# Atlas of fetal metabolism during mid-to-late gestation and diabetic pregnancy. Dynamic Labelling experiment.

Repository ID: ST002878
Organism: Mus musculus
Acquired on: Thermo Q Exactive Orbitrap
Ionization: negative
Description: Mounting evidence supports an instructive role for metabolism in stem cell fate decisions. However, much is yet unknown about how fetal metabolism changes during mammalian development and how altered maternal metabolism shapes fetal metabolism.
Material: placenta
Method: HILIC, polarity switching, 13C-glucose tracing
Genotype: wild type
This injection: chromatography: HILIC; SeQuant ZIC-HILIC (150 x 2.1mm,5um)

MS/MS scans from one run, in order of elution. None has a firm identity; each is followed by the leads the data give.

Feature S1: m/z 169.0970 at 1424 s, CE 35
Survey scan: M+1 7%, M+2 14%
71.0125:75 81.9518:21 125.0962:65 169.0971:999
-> Tentative composition C8H13N2O2-. The call may need more than this one scan.

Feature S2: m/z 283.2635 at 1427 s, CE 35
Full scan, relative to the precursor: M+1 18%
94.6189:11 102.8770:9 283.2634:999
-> Ion formula C18H35O2-; adduct and structure open. This scan alone may not settle the call.

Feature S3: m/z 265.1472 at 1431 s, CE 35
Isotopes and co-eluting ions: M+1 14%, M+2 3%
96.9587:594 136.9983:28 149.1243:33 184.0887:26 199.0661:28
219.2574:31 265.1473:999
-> C12H25O4S-; most likely C12H26O4S as [M-H]-. No structure assigned.

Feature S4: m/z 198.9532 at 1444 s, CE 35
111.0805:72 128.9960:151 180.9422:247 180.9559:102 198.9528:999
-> Reads as inorganic or metal-containing ion. Estimated probability 0.80. The spectrum may be mixed.

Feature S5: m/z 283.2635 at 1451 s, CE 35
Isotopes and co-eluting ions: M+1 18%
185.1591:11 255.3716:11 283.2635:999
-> Ion formula C18H35O2-; adduct and structure open. This scan alone may not settle the call.

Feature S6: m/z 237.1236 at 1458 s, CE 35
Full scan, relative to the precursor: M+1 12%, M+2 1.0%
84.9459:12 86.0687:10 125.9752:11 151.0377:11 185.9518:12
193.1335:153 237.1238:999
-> Ion formula C12H17N2O3-; adduct and structure open. This scan alone may not settle the call. Estimated probability 0.97.
Peak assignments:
  193.1335: C11H17N2O- loss of CO2
  237.1238: C12H17N2O3- (precursor)

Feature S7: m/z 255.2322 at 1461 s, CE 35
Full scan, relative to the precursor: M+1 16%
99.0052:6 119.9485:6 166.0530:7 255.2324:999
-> Ion formula C16H31O2-; adduct and structure open.

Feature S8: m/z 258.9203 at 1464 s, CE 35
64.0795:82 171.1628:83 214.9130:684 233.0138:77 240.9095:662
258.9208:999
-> Reads as inorganic or metal-containing ion. Estimated probability 0.65.

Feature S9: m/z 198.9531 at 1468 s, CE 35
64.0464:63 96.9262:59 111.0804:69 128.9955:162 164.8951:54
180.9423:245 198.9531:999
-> Reads as inorganic or metal-containing ion. This scan alone may not settle the call. Estimated probability 0.78.

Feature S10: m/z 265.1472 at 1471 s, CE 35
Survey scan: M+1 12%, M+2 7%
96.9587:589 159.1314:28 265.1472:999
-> Ion formula C12H25O4S-; adduct and structure open. This scan alone may not settle the call.

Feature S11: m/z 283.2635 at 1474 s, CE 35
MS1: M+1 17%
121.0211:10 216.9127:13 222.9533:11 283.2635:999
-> Ion formula C18H35O2-; adduct and structure open.

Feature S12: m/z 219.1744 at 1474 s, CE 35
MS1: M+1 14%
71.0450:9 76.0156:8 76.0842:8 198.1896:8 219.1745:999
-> Tentative composition C15H23O-.

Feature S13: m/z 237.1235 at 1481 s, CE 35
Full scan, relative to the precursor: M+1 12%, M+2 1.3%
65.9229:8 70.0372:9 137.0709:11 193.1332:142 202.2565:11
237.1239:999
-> Ion formula C12H17N2O3-; adduct and structure open. This scan alone may not settle the call.

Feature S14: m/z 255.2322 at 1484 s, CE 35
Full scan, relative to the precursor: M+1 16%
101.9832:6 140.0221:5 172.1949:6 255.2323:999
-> Ion formula C16H31O2-; adduct and structure open.

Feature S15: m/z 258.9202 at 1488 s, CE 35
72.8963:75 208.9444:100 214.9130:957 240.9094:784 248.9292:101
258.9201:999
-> Reads as inorganic or metal-containing ion. Estimated probability 0.65.

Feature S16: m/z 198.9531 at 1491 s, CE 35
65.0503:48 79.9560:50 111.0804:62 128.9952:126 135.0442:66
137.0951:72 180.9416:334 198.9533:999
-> Reads as inorganic or metal-containing ion. This scan alone may not settle the call. Estimated probability 0.78.
